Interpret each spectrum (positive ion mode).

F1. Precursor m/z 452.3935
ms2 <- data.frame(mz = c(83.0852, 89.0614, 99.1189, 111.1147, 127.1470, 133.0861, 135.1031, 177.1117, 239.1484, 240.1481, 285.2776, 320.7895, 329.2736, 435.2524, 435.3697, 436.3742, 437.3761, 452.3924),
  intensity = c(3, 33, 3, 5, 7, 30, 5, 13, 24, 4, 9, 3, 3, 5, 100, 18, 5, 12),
  ann = c(NA, NA, NA, NA, "C9H19+", NA, NA, NA, "C10H23O6+", NA, NA, NA, NA, NA, "C24H51O6+", NA, NA, "C24H54NO6+ (precursor)"))
Assignment: Tentatively CCCCCCCCCCCCCCOCCOCCOCCOCCOCCO or a related isomer (C24H50O6, [M+NH4]+). Retention time: 7.3 min.
Candidates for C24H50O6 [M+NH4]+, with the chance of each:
  CCCCCCCCCCCCCCOCCOCCOCCOCCOCCO (0.59)
  not listed (0.41)

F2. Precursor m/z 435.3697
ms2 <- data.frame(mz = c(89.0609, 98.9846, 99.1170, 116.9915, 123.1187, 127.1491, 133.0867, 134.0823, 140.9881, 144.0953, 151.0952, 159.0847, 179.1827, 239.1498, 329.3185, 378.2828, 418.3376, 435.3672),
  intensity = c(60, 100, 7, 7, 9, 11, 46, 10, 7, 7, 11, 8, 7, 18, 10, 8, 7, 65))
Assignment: Ion formula C24H51O6+; adduct and structure open. A better scan would help confirm this. Retention time: 7.3 min.

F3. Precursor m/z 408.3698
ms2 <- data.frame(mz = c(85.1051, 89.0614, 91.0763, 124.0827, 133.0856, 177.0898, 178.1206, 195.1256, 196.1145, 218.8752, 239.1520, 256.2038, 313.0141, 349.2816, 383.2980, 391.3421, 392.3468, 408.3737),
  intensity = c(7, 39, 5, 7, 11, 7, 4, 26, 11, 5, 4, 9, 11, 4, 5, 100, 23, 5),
  ann = c(NA, NA, NA, NA, NA, NA, NA, NA, NA, NA, NA, NA, NA, NA, NA, "C22H47O5+", NA, NA))
Assignment: Ion formula probably C22H50NO5+. A better scan would help confirm this. Retention time: 7.3 min.
Candidates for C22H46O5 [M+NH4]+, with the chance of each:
  2-[2-[2-(2-tetradecoxyethoxy)ethoxy]ethoxy]ethanol, CCCCCCCCCCCCCCOCCOCCOCCOCCO (0.24)
  not listed (0.76)

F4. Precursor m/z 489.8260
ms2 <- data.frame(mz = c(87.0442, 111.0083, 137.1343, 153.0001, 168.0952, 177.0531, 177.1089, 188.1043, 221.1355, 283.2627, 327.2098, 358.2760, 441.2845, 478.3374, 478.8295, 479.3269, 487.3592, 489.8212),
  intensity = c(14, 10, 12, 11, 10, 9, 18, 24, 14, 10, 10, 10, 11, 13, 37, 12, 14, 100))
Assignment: Low-mass fragments fit 111.0083 C5H3O3+, 87.0442 C4H7O2+. Retention time: 7.4 min.

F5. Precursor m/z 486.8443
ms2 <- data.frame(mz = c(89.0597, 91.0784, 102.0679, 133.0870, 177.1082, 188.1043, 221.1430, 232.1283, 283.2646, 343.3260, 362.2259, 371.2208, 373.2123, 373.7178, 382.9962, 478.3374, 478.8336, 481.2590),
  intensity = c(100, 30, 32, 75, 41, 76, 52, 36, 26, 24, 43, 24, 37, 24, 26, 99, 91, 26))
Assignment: Low-mass fragments fit 89.0597 C4H9O2+. Retention time: 7.4 min.

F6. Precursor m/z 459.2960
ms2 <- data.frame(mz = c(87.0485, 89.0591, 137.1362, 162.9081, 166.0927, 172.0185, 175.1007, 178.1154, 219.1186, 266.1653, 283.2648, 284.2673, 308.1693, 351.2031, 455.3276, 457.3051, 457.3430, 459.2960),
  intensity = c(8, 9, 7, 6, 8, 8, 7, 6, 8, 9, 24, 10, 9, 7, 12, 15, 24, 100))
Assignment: Ion formula probably C24H43O8+. A better scan would help confirm this. Retention time: 7.4 min.

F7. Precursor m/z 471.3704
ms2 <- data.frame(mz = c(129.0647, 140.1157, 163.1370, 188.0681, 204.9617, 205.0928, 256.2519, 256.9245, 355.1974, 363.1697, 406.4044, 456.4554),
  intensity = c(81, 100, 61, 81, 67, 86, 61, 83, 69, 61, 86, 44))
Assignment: Ion formula probably C27H51O6+. A better scan would help confirm this. Retention time: 7.5 min.

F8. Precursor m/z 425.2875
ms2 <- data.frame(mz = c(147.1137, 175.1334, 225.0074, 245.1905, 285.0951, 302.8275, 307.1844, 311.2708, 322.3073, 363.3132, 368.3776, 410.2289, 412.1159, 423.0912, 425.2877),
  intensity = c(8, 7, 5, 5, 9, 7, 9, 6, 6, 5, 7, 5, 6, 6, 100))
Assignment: Ion formula probably C22H42NaO6+. A better scan would help confirm this. Retention time: 7.5 min.

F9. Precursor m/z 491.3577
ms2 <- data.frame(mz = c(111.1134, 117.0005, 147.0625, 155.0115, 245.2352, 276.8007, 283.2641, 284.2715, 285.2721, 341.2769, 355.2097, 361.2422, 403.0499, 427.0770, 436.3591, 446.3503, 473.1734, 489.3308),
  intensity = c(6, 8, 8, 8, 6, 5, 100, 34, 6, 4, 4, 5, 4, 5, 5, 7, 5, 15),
  ann = c(NA, NA, NA, NA, NA, NA, "C18H35O2+", NA, NA, NA, NA, NA, NA, NA, NA, NA, NA, NA))
Assignment: Ion formula probably C26H51O8+. Retention time: 7.5 min.
Candidates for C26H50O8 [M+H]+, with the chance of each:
  CCCCCCCCCCCCCCCC(=O)OCCOCCOCCOCCOCC(=O)O (0.17)
  not listed (0.83)

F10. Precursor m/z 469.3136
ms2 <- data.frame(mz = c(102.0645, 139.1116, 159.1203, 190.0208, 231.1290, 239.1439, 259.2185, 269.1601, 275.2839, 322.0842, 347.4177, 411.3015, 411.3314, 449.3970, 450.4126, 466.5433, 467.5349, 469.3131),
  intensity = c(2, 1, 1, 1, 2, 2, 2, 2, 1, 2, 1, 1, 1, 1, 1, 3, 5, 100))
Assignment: Ion formula probably C26H45O7+. A better scan would help confirm this. Retention time: 7.5 min.

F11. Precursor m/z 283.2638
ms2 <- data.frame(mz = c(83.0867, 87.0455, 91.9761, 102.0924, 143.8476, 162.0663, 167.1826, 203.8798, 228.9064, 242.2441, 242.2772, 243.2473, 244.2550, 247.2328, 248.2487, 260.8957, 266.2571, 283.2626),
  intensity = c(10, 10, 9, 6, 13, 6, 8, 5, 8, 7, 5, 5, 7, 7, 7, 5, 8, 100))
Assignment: Ion formula probably C18H35O2+. May be an in-source fragment. Retention time: 7.5 min.

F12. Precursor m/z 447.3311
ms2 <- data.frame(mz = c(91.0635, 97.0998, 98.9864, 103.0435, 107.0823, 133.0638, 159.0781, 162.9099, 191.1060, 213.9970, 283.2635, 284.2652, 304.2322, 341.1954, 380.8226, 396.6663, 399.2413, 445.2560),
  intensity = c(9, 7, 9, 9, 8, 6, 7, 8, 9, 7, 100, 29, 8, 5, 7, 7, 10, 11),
  ann = c(NA, NA, NA, NA, NA, "C9H9O+", NA, NA, "C12H15O2+", NA, "C18H35O2+", NA, NA, NA, NA, NA, NA, NA))
Assignment: Tentatively 2-[2-[2-(2-hexadecanoyloxyethoxy)ethoxy]ethoxy]acetic acid, CCCCCCCCCCCCCCCC(=O)OCCOCCOCCOCC(=O)O or a related isomer (C24H46O7, [M+H]+). Retention time: 7.5 min.
Candidates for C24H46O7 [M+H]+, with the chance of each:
  2-[2-[2-(2-hexadecanoyloxyethoxy)ethoxy]ethoxy]acetic acid, CCCCCCCCCCCCCCCC(=O)OCCOCCOCCOCC(=O)O (0.61)
  CCCCCCCCCCCCCCCC(=O)OCCOCC(O)C1OCC(O)C1O (0.08)
  not listed (0.31)

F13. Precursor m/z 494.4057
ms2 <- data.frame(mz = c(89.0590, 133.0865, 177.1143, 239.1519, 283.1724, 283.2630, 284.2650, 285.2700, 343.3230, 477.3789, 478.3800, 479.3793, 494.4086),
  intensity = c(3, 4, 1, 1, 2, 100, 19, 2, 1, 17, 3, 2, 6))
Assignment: Ion formula C26H56NO7+; adduct and structure open. Much of the strong signal is not assigned to this ion. Retention time: 7.6 min.

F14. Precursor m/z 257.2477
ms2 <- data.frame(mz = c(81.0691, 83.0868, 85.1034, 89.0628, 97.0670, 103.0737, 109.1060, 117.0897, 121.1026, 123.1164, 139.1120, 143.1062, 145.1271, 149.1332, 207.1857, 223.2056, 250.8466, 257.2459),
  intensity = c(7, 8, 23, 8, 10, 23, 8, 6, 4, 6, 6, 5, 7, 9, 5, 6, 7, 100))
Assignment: C16H33O2+; most likely C16H32O2 as [M+H]+. No structure assigned. Retention time: 7.6 min.

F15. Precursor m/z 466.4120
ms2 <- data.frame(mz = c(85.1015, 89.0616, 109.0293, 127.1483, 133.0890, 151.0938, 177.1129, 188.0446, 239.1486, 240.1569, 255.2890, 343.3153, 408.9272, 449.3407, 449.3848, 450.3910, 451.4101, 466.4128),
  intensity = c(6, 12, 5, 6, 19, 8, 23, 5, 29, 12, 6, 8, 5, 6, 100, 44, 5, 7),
  ann = c("C6H13+", NA, NA, "C9H19+", NA, NA, NA, NA, "C10H23O6+", NA, NA, NA, NA, NA, "C25H53O6+", NA, NA, "C25H56NO6+ (precursor)"))
Assignment: Tentatively CCCCCCCCCCCCCCCOCCOCCOCCOCCOCCO or a related isomer (C25H52O6, [M+NH4]+). Retention time: 7.6 min.
Candidates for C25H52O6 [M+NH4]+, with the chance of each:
  CCCCCCCCCCCCCCCOCCOCCOCCOCCOCCO (0.54)
  not listed (0.46)

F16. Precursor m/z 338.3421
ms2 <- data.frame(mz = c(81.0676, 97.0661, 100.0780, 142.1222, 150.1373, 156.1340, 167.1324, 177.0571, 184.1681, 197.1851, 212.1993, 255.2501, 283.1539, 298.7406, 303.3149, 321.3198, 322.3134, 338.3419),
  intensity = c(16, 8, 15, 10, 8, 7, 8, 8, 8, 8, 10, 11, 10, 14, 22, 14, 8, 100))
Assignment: Ion formula probably C22H44NO+. Retention time: 7.7 min.

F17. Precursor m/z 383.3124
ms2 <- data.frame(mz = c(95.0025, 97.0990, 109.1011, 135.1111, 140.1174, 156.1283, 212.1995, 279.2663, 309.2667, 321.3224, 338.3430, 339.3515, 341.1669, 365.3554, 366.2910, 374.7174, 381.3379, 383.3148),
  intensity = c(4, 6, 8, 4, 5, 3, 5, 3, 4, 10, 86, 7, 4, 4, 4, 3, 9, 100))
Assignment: Ion formula C21H44NaO4+; adduct and structure open. This ion alone may not settle the call. Retention time: 7.7 min.

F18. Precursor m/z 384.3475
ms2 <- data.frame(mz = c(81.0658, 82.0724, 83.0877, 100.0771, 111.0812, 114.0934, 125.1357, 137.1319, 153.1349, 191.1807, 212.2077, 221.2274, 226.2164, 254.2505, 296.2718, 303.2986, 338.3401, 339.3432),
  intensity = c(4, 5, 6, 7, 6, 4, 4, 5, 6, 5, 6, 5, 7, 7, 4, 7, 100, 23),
  ann = c(NA, NA, NA, NA, "C7H11O+", NA, NA, "C10H17+", NA, NA, NA, NA, "C14H28NO+", NA, NA, NA, "C22H44NO+", NA))
Assignment: C23H46NO3+; most likely C23H45NO3 as [M+H]+. No structure assigned. Likely class: Carboxylic acids and derivatives. Retention time: 7.7 min.

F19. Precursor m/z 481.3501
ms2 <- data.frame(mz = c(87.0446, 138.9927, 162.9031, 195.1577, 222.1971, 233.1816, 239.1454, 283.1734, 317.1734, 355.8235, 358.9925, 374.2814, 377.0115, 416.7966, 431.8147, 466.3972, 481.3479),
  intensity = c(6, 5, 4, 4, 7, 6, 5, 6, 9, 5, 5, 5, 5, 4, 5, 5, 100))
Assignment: Ion formula probably C26H50NaO6+. This ion alone may not settle the call. Retention time: 7.7 min.

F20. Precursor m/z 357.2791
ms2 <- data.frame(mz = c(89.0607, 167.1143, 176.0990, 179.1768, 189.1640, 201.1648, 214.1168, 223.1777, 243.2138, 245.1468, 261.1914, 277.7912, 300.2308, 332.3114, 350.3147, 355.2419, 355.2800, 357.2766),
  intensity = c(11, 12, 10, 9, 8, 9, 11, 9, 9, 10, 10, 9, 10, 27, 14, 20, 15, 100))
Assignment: Ion formula probably C24H37O2+. A better scan would help confirm this. Retention time: 7.8 min.

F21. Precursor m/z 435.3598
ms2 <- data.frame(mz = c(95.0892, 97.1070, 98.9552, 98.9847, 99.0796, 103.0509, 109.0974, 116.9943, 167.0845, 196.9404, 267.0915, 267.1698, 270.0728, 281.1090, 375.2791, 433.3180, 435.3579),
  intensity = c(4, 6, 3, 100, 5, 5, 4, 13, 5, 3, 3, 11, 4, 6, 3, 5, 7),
  ann = c(NA, NA, NA, "H4O4P+", "C6H11O+", NA, NA, NA, NA, NA, NA, "C12H28O4P+", NA, NA, NA, NA, "C24H52O4P+ (precursor)"))
Assignment: Tentatively Tris(2-ethylhexyl)phosphate, CCCCC(CC)COP(=O)(OCC(CC)CCCC)OCC(CC)CCCC or a related isomer (C24H51O4P, [M+H]+). Likely class: Organic phosphoric acids and derivatives. A better scan would help confirm this. Retention time: 7.8 min.
Candidates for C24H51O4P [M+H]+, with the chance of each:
  Tris(2-ethylhexyl)phosphate, CCCCC(CC)COP(=O)(OCC(CC)CCCC)OCC(CC)CCCC (0.31)
  didodecyl hydrogen phosphate, CCCCCCCCCCCCOP(=O)(O)OCCCCCCCCCCCC (0.06)
  trioctyl phosphate, CCCCCCCCOP(=O)(OCCCCCCCC)OCCCCCCCC (0.04)
  not listed (0.59)

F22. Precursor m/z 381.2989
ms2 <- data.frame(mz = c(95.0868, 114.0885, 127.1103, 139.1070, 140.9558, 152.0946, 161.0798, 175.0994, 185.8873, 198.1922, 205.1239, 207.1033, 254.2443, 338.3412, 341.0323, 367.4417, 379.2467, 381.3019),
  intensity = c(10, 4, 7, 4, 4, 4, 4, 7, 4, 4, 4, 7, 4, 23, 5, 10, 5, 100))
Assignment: Ion formula probably C23H41O4+. A better scan would help confirm this. Retention time: 7.8 min.

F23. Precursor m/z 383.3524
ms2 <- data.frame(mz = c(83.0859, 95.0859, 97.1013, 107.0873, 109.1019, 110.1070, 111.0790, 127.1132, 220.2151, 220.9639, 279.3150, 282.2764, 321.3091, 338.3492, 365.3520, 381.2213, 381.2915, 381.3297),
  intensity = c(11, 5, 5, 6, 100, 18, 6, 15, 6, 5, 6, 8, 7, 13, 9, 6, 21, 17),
  ann = c("C6H11+", "C7H11+", "C7H13+", NA, "C8H13+", NA, NA, NA, NA, NA, NA, NA, NA, NA, NA, NA, NA, NA))
Assignment: Ion formula probably C24H47O3+. Retention time: 7.8 min.

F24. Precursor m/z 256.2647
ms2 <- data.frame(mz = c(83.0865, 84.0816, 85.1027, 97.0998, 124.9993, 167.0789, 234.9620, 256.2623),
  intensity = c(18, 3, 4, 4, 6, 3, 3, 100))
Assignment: Ion formula C16H34NO+; adduct and structure open. A better scan would help confirm this. Retention time: 7.8 min.

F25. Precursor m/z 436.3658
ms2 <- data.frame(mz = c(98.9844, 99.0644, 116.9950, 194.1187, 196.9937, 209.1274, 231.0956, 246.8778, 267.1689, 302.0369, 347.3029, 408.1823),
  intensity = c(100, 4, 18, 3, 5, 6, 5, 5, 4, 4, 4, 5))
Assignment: Ion formula probably C24H52O4P+. The selected precursor is its M+1 isotope peak. Retention time: 7.9 min.

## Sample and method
Sample origin: Homo sapiens
Instrument: maXis
Study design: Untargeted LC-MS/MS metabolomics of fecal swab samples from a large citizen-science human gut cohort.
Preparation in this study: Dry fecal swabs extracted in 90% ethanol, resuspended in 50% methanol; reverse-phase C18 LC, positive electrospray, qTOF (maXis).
Material: feces
Extract: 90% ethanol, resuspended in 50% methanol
Project: AmericanGut3K dataset
MassIVE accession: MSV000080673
